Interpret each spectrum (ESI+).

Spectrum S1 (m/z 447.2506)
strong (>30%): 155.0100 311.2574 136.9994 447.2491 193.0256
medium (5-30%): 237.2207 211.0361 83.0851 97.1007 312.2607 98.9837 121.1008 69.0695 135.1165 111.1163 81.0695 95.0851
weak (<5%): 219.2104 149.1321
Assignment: Best ion formula, uncertain: C22H40O7P+. Eluted at 10.0 min.
Peak assignments: 69.0695: C5H9+ | 81.0695: C6H9+ | 83.0851: C6H11+ | 95.0851: C7H11+ | 97.1007: C7H13+ | 98.9837: H4O4P+ | 111.1163: C8H15+ | 121.1008: C9H13+ | 135.1165: C10H15+ | 136.9994: C3H6O4P+ | 149.1321: C11H17+ | 155.0100: C3H8O5P+ | 193.0256: C6H10O5P+ | 211.0361: C6H12O6P+ | 219.2104: C16H27+ | 237.2207: C16H29O+ | 311.2574: C19H35O3+ | 447.2491: C22H40O7P+ (precursor)

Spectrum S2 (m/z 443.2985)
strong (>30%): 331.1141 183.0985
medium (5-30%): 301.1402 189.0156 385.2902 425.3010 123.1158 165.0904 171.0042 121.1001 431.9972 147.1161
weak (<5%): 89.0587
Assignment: Composition C22H44NaO7+; not identified further. This scan alone may not settle the call. Eluted at 10.0 min.

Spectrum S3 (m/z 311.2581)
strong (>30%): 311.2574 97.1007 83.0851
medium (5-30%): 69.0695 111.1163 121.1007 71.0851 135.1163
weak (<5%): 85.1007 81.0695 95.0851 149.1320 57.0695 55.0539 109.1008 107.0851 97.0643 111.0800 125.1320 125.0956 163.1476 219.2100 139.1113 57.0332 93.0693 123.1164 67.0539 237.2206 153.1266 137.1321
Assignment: Likely formula C19H36O4 ([M+H-H2O]+, ion C19H35O3+). Likely class: Glycerolipids. Eluted at 9.7 min.
Peak assignments: 55.0539: C4H7+ | 57.0332: C3H5O+ | 57.0695: C4H9+ | 67.0539: C5H7+ | 69.0695: C5H9+ | 71.0851: C5H11+ | 81.0695: C6H9+ | 83.0851: C6H11+ | 85.1007: C6H13+ | 93.0693: C7H9+ | 95.0851: C7H11+ | 97.0643: C6H9O+ | 97.1007: C7H13+ | 107.0851: C8H11+ | 109.1008: C8H13+ | 111.0800: C7H11O+ | 111.1163: C8H15+ | 121.1007: C9H13+ | 123.1164: C9H15+ | 125.0956: C8H13O+ | 125.1320: C9H17+ | 135.1163: C10H15+ | 137.1321: C10H17+ | 139.1113: C9H15O+ | 149.1320: C11H17+ | 153.1266: C10H17O+ | 163.1476: C12H19+ | 219.2100: C16H27+ loss of C3H8O3 | 237.2206: C16H29O+ loss of C3H6O2 | 311.2574: C19H35O3+ (precursor)

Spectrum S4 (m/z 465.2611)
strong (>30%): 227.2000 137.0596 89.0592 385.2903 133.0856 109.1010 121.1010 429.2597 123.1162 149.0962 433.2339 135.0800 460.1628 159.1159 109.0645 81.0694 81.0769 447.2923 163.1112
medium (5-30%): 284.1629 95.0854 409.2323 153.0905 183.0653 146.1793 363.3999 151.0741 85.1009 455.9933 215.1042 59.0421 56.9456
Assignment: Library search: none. Candidate ion formulas, none certain: C22H42O8P+ 0.46. Neutral losses: CH4O to 433.2339. Small ions: 163.1112 C11H15O+, 159.1159 C12H15+, 153.0905 C9H13O2+, 137.0596 C8H9O2+, 135.0800 C9H11O+, 133.0856 C6H13O3+, 123.1162 C9H15+, 121.1010 C9H13+, 109.1010 C8H13+, 109.0645 C7H9O+, 95.0854 C7H11+, 89.0592 C4H9O2+, 85.1009 C6H13+, 81.0694 C6H9+. Commonly read as 133.0856 (polyethylene glycol unit), 89.0592 (polyethylene glycol unit), though other structures fit. Eluted at 10.0 min.

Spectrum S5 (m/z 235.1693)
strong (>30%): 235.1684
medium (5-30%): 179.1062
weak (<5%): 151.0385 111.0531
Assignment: Likely formula C15H22O2 ([M+H]+, ion C15H23O2+). Eluted at 9.6 min.
Peak assignments: 179.1062: C11H15O2+ loss of C4H8 | 235.1684: C15H23O2+ (precursor)

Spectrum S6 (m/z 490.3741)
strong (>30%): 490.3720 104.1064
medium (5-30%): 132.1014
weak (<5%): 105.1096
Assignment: Likely LDGCC 16:0, CCCCCCCCCCCCCCCC(=O)OCC(O)COC(OCC[N+](C)(C)C)C(=O)[O-] or a close isomer (C26H51NO7, [M+H]+). Eluted at 9.2 min.
Peak assignments: 104.1064: C5H14NO+ | 132.1014: C6H14NO2+ | 490.3720: C26H52NO7+ (precursor)
Structure candidates for C26H51NO7 [M+H]+, most likely first: LDGCC 16:0, CCCCCCCCCCCCCCCC(=O)OCC(O)COC(OCC[N+](C)(C)C)C(=O)[O-]: 0.84 | not listed: 0.16

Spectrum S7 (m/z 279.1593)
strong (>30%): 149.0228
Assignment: [M+H]+ of C16H22O4; best candidate, uncertain: MEHP, CCCCC(CC)COC(=O)c1ccccc1C(=O)O. Eluted at 9.7 min.
Peak assignments: 149.0228: C8H5O3+
Structure candidates for C16H22O4 [M+H]+, most likely first: MEHP, CCCCC(CC)COC(=O)c1ccccc1C(=O)O: 0.65 | Octyl hydrogen phthalate, CCCCCCCCOC(=O)c1ccccc1C(=O)O: 0.04 | not listed: 0.31

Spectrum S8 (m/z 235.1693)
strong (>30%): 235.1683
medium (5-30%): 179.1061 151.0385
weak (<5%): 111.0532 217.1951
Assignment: Likely formula C15H22O2 ([M+H]+, ion C15H23O2+). Eluted at 9.8 min.

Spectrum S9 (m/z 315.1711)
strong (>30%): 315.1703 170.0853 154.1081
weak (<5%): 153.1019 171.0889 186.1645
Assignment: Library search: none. Formula: undetermined. Small ions: 154.1081 C6H12N5+, 153.1019 C8H13N2O+. Eluted at 9.3 min.

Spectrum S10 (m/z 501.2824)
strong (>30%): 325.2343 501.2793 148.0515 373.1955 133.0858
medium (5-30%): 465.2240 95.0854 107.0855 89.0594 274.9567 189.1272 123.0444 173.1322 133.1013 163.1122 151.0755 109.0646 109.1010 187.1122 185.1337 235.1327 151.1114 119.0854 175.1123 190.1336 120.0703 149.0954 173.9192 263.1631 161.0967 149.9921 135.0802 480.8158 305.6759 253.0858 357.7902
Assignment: Best ion formula, uncertain: C27H42NaO7+. Eluted at 9.0 min.
Peak assignments: 95.0854: C7H11+ | 107.0855: C8H11+ | 109.0646: C7H9O+ | 109.1010: C8H13+ | 119.0854: C9H11+ | 123.0444: C7H7O2+ | 133.1013: C10H13+ | 135.0802: C9H11O+ | 148.0515: C9H8O2+• | 149.0954: C10H13O+ | 151.0755: C9H11O2+ | 151.1114: C10H15O+ | 173.1322: C13H17+ | 189.1272: C13H17O+ | 235.1327: C14H19O3+ | 253.0858: C16H13O3+ | 263.1631: C16H23O3+ | 325.2343: C17H34NaO4+ | 501.2793: C27H42NaO7+ (precursor)

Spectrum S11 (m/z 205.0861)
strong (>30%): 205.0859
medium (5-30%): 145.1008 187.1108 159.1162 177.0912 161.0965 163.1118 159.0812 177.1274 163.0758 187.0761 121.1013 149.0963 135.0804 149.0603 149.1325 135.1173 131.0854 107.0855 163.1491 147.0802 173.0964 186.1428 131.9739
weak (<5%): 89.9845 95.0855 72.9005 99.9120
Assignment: Composition C12H13O3+; not identified further. This scan alone may not settle the call. Eluted at 9.7 min.

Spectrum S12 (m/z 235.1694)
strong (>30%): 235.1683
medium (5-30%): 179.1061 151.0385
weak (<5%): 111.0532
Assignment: Best ion formula, uncertain: C15H23O2+. Eluted at 9.9 min.

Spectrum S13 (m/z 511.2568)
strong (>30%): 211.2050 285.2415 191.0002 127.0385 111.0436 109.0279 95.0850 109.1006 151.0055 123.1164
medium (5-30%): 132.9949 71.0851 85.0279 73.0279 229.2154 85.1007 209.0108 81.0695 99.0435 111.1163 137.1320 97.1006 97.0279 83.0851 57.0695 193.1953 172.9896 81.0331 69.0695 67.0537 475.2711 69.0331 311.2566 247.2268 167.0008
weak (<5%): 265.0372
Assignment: Tentatively the lipid SQMG 14:0 (C23H44O11S, [M+H-H2O]+). Eluted at 8.9 min.
Peak assignments: 57.0695: C4H9+ | 67.0537: C5H7+ | 69.0331: C4H5O+ | 69.0695: C5H9+ | 71.0851: C5H11+ | 73.0279: C3H5O2+ | 81.0331: C5H5O+ | 81.0695: C6H9+ | 83.0851: C6H11+ | 85.0279: C4H5O2+ | 85.1007: C6H13+ | 95.0850: C7H11+ | 97.0279: C5H5O2+ | 97.1006: C7H13+ | 99.0435: C5H7O2+ | 109.0279: C6H5O2+ | 109.1006: C8H13+ | 111.0436: C6H7O2+ | 111.1163: C8H15+ | 123.1164: C9H15+ | 127.0385: C6H7O3+ | 132.9949: C4H5O3S+ | 137.1320: C10H17+ | 151.0055: C4H7O4S+ | 167.0008: C4H7O5S+ | 172.9896: C6H5O4S+ | 191.0002: C6H7O5S+ | 193.1953: C14H25+ | 209.0108: C6H9O6S+ | 211.2050: C14H27O+ | 229.2154: C14H29O2+ | 265.0372: C9H13O7S+ | 285.2415: C17H33O3+ | 311.2566: C19H35O3+

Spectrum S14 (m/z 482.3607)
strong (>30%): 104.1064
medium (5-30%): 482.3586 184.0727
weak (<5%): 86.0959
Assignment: Likely the lipid LPC O-16:0 (C24H52NO6P, [M+H]+). Eluted at 9.5 min.
Peak assignments: 86.0959: C5H12N+ | 104.1064: C5H14NO+ | 184.0727: C5H15NO4P+ | 482.3586: C24H53NO6P+ (precursor)

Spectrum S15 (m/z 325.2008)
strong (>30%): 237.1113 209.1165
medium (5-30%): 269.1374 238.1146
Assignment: Likely formula C18H28O5 ([M+H]+, ion C18H29O5+). Eluted at 9.1 min.
Peak assignments: 209.1165: C12H17O3+ | 237.1113: C13H17O4+ loss of C5H12O | 269.1374: C14H21O5+ loss of C4H8

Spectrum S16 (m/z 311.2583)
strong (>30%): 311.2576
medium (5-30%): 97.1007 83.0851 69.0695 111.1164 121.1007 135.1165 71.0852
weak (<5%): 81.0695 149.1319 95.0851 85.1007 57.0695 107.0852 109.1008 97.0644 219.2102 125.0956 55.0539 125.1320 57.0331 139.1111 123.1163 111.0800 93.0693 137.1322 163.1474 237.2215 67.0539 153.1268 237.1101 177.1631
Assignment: Likely formula C19H36O4 ([M+H-H2O]+, ion C19H35O3+). Eluted at 9.8 min.
Peak assignments: 55.0539: C4H7+ | 57.0331: C3H5O+ | 57.0695: C4H9+ | 67.0539: C5H7+ | 69.0695: C5H9+ | 71.0852: C5H11+ | 81.0695: C6H9+ | 83.0851: C6H11+ | 85.1007: C6H13+ | 93.0693: C7H9+ | 95.0851: C7H11+ | 97.0644: C6H9O+ | 97.1007: C7H13+ | 107.0852: C8H11+ | 109.1008: C8H13+ | 111.0800: C7H11O+ | 111.1164: C8H15+ | 121.1007: C9H13+ | 123.1163: C9H15+ | 125.0956: C8H13O+ | 125.1320: C9H17+ | 135.1165: C10H15+ | 137.1322: C10H17+ | 139.1111: C9H15O+ | 149.1319: C11H17+ | 153.1268: C10H17O+ | 163.1474: C12H19+ | 177.1631: C13H21+ | 219.2102: C16H27+ loss of C3H8O3 | 311.2576: C19H35O3+ (precursor)

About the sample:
Source given for the study: environmental samples
MS platform: LTQ Orbitrap Elite
Preparation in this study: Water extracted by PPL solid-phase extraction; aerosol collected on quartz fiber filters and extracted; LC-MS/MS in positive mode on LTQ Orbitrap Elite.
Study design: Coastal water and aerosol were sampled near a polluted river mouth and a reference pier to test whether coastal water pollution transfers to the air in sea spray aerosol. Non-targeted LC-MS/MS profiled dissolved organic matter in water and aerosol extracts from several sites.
Latitude and longitude as deposited: 32.63 N, 117.14 W
Material: seawater or river water
Extract: PPL solid-phase extraction
Setting: surf zone
Method: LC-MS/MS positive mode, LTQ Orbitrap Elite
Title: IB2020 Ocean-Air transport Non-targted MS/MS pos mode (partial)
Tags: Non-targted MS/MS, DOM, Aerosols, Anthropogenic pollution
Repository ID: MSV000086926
